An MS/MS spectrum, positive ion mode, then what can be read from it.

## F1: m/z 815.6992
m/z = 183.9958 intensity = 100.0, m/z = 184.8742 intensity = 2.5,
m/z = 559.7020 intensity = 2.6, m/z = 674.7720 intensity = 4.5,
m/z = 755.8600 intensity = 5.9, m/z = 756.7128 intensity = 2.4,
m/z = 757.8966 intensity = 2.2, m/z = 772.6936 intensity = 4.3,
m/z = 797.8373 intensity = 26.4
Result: Best ion formula, uncertain: C47H96N2O6P+. Another ion of the same compound would help confirm this. RT 86.8 min.

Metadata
Organism: Papio anubis
Acquired on: LTQ Orbitrap Velos (Thermo Scientific)
Study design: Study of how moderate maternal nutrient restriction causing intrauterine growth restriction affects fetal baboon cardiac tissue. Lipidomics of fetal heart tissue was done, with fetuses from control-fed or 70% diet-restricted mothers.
Sample: material: fetal cardiac tissue
Study: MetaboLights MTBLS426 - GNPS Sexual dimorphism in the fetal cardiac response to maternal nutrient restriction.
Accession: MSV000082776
